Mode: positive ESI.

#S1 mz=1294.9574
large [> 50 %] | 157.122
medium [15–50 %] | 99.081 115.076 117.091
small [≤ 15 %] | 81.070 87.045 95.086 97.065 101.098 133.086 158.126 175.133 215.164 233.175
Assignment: Small ions: 115.076 C6H11O2+, 99.081 C6H11O+, 97.065 C6H9O+, 95.086 C7H11+, 81.070 C6H9+. No confident formula. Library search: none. Eluted at 6.3 min.

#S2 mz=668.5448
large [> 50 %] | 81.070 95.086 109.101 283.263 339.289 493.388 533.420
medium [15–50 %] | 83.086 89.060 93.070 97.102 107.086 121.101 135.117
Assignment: Tentative composition C39H74NO7+. Eluted at 6.3 min.
Assigned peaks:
- 81.070 = C6H9+
- 83.086 = C6H11+
- 93.070 = C7H9+
- 95.086 = C7H11+
- 97.102 = C7H13+
- 107.086 = C8H11+
- 109.101 = C8H13+
- 135.117 = C10H15+
- 283.263 = C18H35O2+
- 339.289 = C21H39O3+
- 493.388 = C30H53O5+

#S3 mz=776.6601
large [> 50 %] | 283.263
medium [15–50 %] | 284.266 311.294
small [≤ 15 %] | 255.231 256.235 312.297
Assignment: Tentative composition C44H90NO9+. Eluted at 6.3 min.
Structure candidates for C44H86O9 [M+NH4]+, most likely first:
- CCCCCCCCCCCCCCCC(=O)OCCOCCOCCOCCOCCOCCOC(=O)CCCCCCCCCCCCCCC 0.45
- not listed 0.55
Assigned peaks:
- 255.231 = C16H31O2+
- 283.263 = C18H35O2+
- 311.294 = C20H39O2+

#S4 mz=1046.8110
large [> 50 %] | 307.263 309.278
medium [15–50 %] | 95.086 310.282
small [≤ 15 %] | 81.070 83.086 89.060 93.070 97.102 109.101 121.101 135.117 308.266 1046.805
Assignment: Small ions: 109.101 C8H13+, 95.086 C7H11+, 83.086 C6H11+, 81.070 C6H9+. No confident formula. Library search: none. Eluted at 6.4 min.

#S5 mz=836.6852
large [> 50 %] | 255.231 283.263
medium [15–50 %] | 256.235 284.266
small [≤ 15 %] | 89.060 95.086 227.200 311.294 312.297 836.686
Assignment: Tentatively CCCCCCCCCCCCCCCCCC(=O)OCCOCCOCCOCCOCCOCCOCCOCCOC(=O)CCCCCCCCCCC or a related isomer (C46H90O11, [M+NH4]+). Eluted at 6.4 min.
Structure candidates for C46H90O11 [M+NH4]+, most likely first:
- CCCCCCCCCCCCCCCCCC(=O)OCCOCCOCCOCCOCCOCCOCCOCCOC(=O)CCCCCCCCCCC 0.50
- not listed 0.50
Assigned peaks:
- 227.200 = C14H27O2+
- 255.231 = C16H31O2+
- 283.263 = C18H35O2+
- 311.294 = C20H39O2+
- 836.686 = precursor

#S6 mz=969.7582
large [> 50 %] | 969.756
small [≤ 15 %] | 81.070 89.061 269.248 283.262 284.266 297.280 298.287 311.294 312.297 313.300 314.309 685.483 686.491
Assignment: Small ions: 81.070 C6H9+. No confident formula. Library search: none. Eluted at 6.4 min.

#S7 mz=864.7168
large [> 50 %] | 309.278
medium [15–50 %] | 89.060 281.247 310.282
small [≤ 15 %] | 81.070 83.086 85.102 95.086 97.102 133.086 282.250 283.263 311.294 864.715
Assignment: Small ions: 89.060 C4H9O2+, 85.102 C6H13+. Commonly read as 89.060 (polyethylene glycol unit), though other structures fit. No confident formula. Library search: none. Eluted at 6.4 min.

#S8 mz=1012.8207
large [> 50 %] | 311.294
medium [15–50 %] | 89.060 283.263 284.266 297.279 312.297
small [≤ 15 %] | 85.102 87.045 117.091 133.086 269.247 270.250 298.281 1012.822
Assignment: Small ions: 117.091 C6H13O2+, 89.060 C4H9O2+, 85.102 C6H13+. Commonly read as 89.060 (polyethylene glycol unit), though other structures fit. No confident formula. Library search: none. Eluted at 6.4 min.

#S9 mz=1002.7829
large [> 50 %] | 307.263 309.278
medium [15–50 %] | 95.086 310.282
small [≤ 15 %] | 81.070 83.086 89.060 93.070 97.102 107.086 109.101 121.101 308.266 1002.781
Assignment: Tentative composition C54H109NNaO13+. This ion alone may not settle the call. Eluted at 6.5 min.
Assigned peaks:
- 81.070 = C6H9+
- 83.086 = C6H11+
- 93.070 = C7H9+
- 95.086 = C7H11+
- 109.101 = C8H13+
- 1002.781 = precursor

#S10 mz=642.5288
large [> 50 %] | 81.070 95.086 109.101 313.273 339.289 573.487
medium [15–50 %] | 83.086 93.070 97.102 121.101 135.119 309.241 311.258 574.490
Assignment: Tentative composition C37H72NO7+. Eluted at 6.5 min.
Assigned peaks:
- 81.070 = C6H9+
- 83.086 = C6H11+
- 93.070 = C7H9+
- 95.086 = C7H11+
- 97.102 = C7H13+
- 109.101 = C8H13+
- 309.241 = C19H33O3+
- 311.258 = C19H35O3+
- 313.273 = C19H37O3+
- 339.289 = C21H39O3+

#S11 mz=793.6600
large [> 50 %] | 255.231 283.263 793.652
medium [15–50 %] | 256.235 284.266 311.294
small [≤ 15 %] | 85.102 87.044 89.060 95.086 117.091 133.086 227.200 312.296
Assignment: Tentative composition C44H90NO10+. The selected precursor is its M+1 isotope peak. Eluted at 6.5 min.

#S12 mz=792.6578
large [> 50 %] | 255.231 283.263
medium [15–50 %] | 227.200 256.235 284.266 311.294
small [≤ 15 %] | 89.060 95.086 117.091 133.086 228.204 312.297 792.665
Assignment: Tentatively CCCCCCCCCCCCCCCCCC(=O)OCCOCCOCCOCCOCCOCCOCCOC(=O)CCCCCCCCCCC or a related isomer (C44H86O10, [M+NH4]+). Likely class: Glycerolipids. Eluted at 6.5 min.
Structure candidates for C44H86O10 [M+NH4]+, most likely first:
- CCCCCCCCCCCCCCCCCC(=O)OCCOCCOCCOCCOCCOCCOCCOC(=O)CCCCCCCCCCC 0.56
- not listed 0.44
Assigned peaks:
- 227.200 = C14H27O2+
- 255.231 = C16H31O2+
- 283.263 = C18H35O2+
- 311.294 = C20H39O2+
- 792.665 = precursor

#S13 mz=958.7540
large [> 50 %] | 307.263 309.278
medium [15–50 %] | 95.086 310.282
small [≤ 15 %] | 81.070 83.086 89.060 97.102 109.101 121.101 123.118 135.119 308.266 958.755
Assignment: Tentative composition C52H105NNaO12+. This ion alone may not settle the call. Eluted at 6.5 min.
Assigned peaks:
- 81.070 = C6H9+
- 83.086 = C6H11+
- 95.086 = C7H11+
- 109.101 = C8H13+
- 958.755 = precursor

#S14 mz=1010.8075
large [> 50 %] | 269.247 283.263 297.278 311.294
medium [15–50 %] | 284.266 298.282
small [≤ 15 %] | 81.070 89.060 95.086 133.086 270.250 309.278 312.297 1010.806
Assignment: Small ions: 95.086 C7H11+, 89.060 C4H9O2+, 81.070 C6H9+. No confident formula. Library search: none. Eluted at 6.6 min.

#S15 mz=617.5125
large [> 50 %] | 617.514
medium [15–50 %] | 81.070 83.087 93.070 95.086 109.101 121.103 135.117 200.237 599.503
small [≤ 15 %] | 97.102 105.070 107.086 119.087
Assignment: Tentative composition C39H69O5+. Eluted at 6.6 min.
Assigned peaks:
- 81.070 = C6H9+
- 93.070 = C7H9+
- 95.086 = C7H11+
- 97.102 = C7H13+
- 105.070 = C8H9+
- 107.086 = C8H11+
- 109.101 = C8H13+
- 135.117 = C10H15+
- 599.503 = C39H67O4+ (H2O lost)
- 617.514 = precursor

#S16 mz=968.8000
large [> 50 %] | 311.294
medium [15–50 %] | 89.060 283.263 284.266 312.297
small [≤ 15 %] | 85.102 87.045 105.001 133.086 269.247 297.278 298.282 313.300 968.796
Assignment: Small ions: 89.060 C4H9O2+, 85.102 C6H13+. Commonly read as 89.060 (polyethylene glycol unit), though other structures fit. No confident formula. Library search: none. Eluted at 6.6 min.

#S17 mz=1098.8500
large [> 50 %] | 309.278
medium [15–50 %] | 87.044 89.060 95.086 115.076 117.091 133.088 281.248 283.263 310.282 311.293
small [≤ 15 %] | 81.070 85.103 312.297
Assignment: Small ions: 95.086 C7H11+, 89.060 C4H9O2+, 87.044 C4H7O2+, 81.070 C6H9+. Commonly read as 89.060 (polyethylene glycol unit), though other structures fit. No confident formula. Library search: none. Eluted at 6.6 min.

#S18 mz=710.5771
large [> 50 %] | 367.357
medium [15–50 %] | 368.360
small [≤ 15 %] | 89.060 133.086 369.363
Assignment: Tentatively CCCCCCCCCCCCCCCCCCCCCC(=O)OCCOCCOCCOCCOCCOCCOCCOCCO or a related isomer (C38H76O10, [M+NH4]+). Likely class: Fatty Acyls. Eluted at 6.6 min.
Structure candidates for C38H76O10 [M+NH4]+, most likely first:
- CCCCCCCCCCCCCCCCCCCCCC(=O)OCCOCCOCCOCCOCCOCCOCCOCCO 0.70
- not listed 0.30
Assigned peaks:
- 367.357 = C24H47O2+

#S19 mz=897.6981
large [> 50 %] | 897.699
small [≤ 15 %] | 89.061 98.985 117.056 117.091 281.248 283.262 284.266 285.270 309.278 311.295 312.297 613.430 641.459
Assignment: Tentative composition C50H98NaO11+. Eluted at 6.7 min.
Assigned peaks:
- 117.091 = C6H13O2+
- 281.248 = C18H33O2+
- 283.262 = C18H35O2+
- 311.295 = C20H39O2+
- 613.430 = C32H62NaO9+
- 641.459 = C34H66NaO9+
- 897.699 = precursor

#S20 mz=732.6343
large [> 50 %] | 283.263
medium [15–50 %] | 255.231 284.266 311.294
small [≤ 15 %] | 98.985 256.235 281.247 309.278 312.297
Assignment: Tentative composition C42H86NO8+. Eluted at 6.7 min.
Structure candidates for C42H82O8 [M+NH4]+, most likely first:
- CCCCCCCCCCCCCCCC(=O)OCCOCCOCCOCCOCCOC(=O)CCCCCCCCCCCCCCC 0.30
- CCCCCCCCCCCCCCCCCC(=O)OCCOCCOCCOCCOCCOC(=O)CCCCCCCCCCCCC (in silico) 0.03
- not listed 0.67
Assigned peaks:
- 255.231 = C16H31O2+
- 283.263 = C18H35O2+
- 309.278 = C20H37O2+
- 311.294 = C20H39O2+

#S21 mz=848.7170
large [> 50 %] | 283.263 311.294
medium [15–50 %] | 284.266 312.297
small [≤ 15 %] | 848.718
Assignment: [M+NH4]+ of C48H94O10; probably CCCCCCCCCCCCCCCCCC(=O)OCCOCCOCCOCCOCCOCCOCCOC(=O)CCCCCCCCCCCCCCC or a near isomer. Likely class: Glycerolipids. Eluted at 6.7 min.
Structure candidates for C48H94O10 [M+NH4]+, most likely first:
- CCCCCCCCCCCCCCCCCC(=O)OCCOCCOCCOCCOCCOCCOCCOC(=O)CCCCCCCCCCCCCCC 0.75
- not listed 0.25
Assigned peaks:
- 283.263 = C18H35O2+
- 311.294 = C20H39O2+
- 848.718 = precursor

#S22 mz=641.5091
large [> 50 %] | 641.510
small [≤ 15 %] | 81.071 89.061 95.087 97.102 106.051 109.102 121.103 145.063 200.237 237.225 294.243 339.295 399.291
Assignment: Composition C39H70NaO5+; not identified further. This ion alone may not settle the call. Eluted at 6.7 min.

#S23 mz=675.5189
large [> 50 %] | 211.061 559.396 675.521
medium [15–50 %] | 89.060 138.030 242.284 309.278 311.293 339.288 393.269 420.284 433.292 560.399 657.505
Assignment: Tentative composition C39H72NaO7+. Eluted at 6.8 min.
Assigned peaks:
- 138.030 = C7H6O3+•
- 211.061 = C10H11O5+
- 433.292 = C24H42NaO5+
- 559.396 = C32H56NaO6+
- 657.505 = C39H70NaO6+ (H2O lost)
- 675.521 = precursor

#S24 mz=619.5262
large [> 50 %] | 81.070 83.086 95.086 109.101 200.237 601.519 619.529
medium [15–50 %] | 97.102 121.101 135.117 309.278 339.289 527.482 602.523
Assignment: Ion C39H71O5+, likely [M+H]+ of C39H70O5; structure open. Eluted at 6.8 min.
Assigned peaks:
- 81.070 = C6H9+
- 83.086 = C6H11+
- 95.086 = C7H11+
- 97.102 = C7H13+
- 109.101 = C8H13+
- 135.117 = C10H15+
- 309.278 = C20H37O2+
- 339.289 = C21H39O3+
- 527.482 = C36H63O2+ (C3H8O3 lost)
- 601.519 = C39H69O4+ (H2O lost)
- 619.529 = precursor

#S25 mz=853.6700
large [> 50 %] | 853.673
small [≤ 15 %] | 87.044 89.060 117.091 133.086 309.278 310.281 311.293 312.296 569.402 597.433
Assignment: Tentatively CCCCCCCCCCCCCCCCCC(=O)OCCOCCOCCOCCOCCOCCOCCOC(=O)CCCCCCCCCCCCCCC or a related isomer (C48H94O10, [M+Na]+). This scan alone may not settle the call. Eluted at 6.8 min.
Structure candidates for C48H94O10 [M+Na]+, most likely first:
- CCCCCCCCCCCCCCCCCC(=O)OCCOCCOCCOCCOCCOCCOCCOC(=O)CCCCCCCCCCCCCCC 0.57
- not listed 0.43
Assigned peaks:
- 87.044 = C4H7O2+
- 117.091 = C6H13O2+
- 569.402 = C30H58NaO8+
- 597.433 = C32H62NaO8+
- 853.673 = precursor

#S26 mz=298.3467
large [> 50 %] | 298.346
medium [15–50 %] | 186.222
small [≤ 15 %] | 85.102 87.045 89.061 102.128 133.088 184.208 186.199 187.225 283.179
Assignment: Ranked ion formulas (unconfirmed): C20H44N+ (score 0.70, explains 42%). Under C20H44N+: fragment formulas: 186.222 C12H28N+, 102.128 C6H16N+. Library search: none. Eluted at 6.9 min.

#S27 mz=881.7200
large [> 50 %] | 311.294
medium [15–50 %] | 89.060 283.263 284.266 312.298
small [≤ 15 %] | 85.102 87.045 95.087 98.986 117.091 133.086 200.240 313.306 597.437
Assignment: Small ions: 89.060 C4H9O2+. Commonly read as 89.060 (polyethylene glycol unit), though other structures fit. No confident formula. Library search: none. Eluted at 6.9 min.

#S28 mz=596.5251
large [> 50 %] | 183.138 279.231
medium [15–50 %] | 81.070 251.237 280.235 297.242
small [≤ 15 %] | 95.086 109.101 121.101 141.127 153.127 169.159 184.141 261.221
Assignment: Ion C36H70NO5+, likely [M+NH4]+ of C36H66O5; structure open. Eluted at 6.9 min.
Assigned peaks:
- 81.070 = C6H9+
- 95.086 = C7H11+
- 109.101 = C8H13+
- 141.127 = C9H17O+
- 153.127 = C10H17O+
- 169.159 = C11H21O+
- 183.138 = C11H19O2+
- 251.237 = C17H31O+
- 261.221 = C18H29O+
- 279.231 = C18H31O2+
- 297.242 = C18H33O3+

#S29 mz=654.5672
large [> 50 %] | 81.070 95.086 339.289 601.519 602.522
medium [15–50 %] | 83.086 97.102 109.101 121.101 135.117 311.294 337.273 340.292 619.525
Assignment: Ranked ion formulas (unconfirmed): C39H76NO6+ (score 0.54, explains 77%). The first would be C39H72O6 as [M+NH4]+. Under C39H76NO6+: fragments: 601.519 C39H69O4+, 339.289 C21H39O3+, 337.273 C21H37O3+, 311.294 C20H39O2+, 135.117 C10H15+, 109.101 C8H13+, 97.102 C7H13+, 95.086 C7H11+, 83.086 C6H11+, 81.070 C6H9+. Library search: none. Eluted at 7.0 min.

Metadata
Sample origin: Homo sapiens
Instrument: Q Exactive
Preparation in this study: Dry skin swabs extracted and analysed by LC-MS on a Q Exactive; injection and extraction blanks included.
Run details: material: skin swab, left hip (dry swab); clinical group: post rupture; time: 12 days since placement
Study: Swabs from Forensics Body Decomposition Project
